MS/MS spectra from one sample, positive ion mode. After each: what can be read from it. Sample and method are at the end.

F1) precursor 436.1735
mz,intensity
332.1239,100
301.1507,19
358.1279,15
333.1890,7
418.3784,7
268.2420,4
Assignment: Best ion formula, uncertain: C23H27NNaO6+. Retention time: 9.4 min.
Peak assignments: 358.1279: C17H21NNaO6+ loss of C6H6 | 332.1239: C16H21NaO6+•

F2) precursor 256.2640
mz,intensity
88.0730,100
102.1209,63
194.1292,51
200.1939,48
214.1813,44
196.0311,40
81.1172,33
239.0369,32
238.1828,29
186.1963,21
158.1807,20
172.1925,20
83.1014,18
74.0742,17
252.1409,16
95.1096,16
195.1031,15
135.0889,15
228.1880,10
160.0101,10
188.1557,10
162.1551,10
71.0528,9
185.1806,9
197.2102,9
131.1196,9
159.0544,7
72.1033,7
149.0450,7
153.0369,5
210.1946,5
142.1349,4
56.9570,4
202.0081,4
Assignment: Best ion formula, uncertain: C16H34NO+. Much of the strong signal is not assigned to this ion. Retention time: 9.5 min.

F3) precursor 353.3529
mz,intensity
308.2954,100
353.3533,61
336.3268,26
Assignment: C22H45N2O+; most likely C22H44N2O as [M+H]+. No structure assigned. Retention time: 9.5 min.
Peak assignments: 353.3533: C22H45N2O+ (precursor) | 336.3268: C22H42NO+ loss of NH3 | 308.2954: C20H38NO+ loss of C2H7N
Ranked candidates for C22H44N2O [M+H]+: N-[2-(dimethylamino)ethyl]octadec-9-enamide, CCCCCCCCC=CCCCCCCCC(=O)NCCN(C)C 0.10 | other 0.90

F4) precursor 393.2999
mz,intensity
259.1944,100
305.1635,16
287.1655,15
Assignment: C24H41O4+; most likely C24H40O4 as [M+H]+. No structure assigned. Much of the strong signal is not assigned to this ion. Retention time: 9.5 min.

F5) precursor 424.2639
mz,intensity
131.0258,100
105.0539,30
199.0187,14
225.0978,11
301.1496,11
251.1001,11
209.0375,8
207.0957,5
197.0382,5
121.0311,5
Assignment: Composition C30H34NO+; not identified further. A better scan would help confirm this. Much of the strong signal is not assigned to this ion. Retention time: 9.6 min.

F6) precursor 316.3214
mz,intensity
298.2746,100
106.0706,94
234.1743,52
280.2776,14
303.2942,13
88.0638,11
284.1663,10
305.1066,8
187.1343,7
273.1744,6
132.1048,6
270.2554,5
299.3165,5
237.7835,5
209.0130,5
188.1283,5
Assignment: Best ion formula, uncertain: C19H42NO2+. Much of the strong signal is not assigned to this ion. Retention time: 9.6 min.

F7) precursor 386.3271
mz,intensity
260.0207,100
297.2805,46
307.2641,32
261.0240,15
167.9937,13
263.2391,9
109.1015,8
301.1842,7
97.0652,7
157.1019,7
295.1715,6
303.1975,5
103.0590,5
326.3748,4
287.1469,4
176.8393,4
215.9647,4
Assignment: Best ion formula, uncertain: C22H44NO4+. A better scan would help confirm this. Retention time: 9.7 min.

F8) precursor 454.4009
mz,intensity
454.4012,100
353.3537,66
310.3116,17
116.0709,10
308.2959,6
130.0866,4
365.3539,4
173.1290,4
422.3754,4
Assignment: Best ion formula, uncertain: C26H52N3O3+. Retention time: 9.7 min.
Peak assignments: 454.4012: C26H52N3O3+ (precursor) | 422.3754: C25H48N3O2+ loss of CH4O | 365.3539: C23H45N2O+ loss of C3H7NO2 | 353.3537: C22H45N2O+ loss of C4H7NO2 | 310.3116: C20H40NO+ loss of C6H12N2O2 | 308.2959: C20H38NO+ loss of C6H14N2O2 | 173.1290: C8H17N2O2+ | 130.0866: C6H12NO2+ | 116.0709: C5H10NO2+

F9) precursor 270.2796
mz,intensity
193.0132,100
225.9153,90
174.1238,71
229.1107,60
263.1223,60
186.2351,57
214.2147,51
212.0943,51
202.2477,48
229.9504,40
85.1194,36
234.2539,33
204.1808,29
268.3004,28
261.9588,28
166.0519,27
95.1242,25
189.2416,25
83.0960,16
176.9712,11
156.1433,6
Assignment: Best ion formula, uncertain: C17H36NO+. A better scan would help confirm this. Much of the strong signal is not assigned to this ion. Retention time: 9.7 min.

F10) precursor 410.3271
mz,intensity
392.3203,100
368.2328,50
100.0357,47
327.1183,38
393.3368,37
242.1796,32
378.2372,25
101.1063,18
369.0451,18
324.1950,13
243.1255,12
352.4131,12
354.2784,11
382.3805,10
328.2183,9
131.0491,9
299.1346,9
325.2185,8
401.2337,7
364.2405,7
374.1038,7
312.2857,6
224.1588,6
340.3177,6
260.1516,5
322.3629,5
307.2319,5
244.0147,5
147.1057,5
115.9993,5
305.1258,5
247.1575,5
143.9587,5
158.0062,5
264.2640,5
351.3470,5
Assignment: Best ion formula, uncertain: C24H44NO4+. Much of the strong signal is not assigned to this ion. Retention time: 9.8 min.

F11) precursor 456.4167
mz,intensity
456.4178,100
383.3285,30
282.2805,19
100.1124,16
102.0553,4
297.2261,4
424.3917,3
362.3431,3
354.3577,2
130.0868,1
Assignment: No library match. Ranked ion formulas (unconfirmed): C26H54N3O3+ (71% of fragment height). Mass differences fit CH4O to 424.3917. Small ions: 102.0553 C4H8NO2+, 100.1124 C6H14N+. Retention time: 9.8 min.

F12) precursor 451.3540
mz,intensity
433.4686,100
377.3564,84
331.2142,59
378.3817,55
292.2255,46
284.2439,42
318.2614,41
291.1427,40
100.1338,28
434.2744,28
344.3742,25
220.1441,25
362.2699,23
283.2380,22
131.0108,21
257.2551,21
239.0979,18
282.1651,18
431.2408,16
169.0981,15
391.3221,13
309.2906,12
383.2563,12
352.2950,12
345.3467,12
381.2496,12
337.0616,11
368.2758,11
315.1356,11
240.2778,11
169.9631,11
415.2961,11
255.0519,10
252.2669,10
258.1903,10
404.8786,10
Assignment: Best ion formula, uncertain: C26H47N2O4+. A better scan would help confirm this. Much of the strong signal is not assigned to this ion. Retention time: 9.8 min.

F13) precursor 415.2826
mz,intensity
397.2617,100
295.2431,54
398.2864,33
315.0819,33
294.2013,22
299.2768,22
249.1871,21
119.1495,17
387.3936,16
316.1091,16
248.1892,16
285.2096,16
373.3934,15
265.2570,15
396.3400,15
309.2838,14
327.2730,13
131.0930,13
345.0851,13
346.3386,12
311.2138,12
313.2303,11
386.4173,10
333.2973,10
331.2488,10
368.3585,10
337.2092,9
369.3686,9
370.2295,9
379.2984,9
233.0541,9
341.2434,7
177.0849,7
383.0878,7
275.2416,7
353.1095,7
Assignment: Best ion formula, uncertain: C24H40NaO4+. Another ion of the same compound would help confirm this. Much of the strong signal is not assigned to this ion. Retention time: 9.8 min.

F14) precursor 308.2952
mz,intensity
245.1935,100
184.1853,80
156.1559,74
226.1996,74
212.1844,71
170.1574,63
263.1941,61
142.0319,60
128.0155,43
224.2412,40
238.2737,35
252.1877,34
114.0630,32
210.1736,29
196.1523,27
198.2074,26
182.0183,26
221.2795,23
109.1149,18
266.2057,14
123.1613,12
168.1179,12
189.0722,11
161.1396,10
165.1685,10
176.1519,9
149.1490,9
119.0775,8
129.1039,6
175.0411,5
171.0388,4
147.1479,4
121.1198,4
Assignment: Best ion formula, uncertain: C20H38NO+. A better scan would help confirm this. Much of the strong signal is not assigned to this ion. Retention time: 9.8 min.

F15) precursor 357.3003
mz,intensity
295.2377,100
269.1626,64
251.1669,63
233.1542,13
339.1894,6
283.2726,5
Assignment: Composition C21H41O4+; not identified further. A better scan would help confirm this. Much of the strong signal is not assigned to this ion. Retention time: 9.9 min.

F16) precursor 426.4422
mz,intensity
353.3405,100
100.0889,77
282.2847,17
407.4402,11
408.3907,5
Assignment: Composition C26H56N3O+; not identified further. A better scan would help confirm this. Retention time: 9.9 min.

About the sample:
Source: Homo sapiens
Acquired on: LTQ Orbitrap Velos
Treatment: SARS-CoV-2 infection (USA-WA1/2020)
Material: cells
Strain: HEK293T-ACE2
Study: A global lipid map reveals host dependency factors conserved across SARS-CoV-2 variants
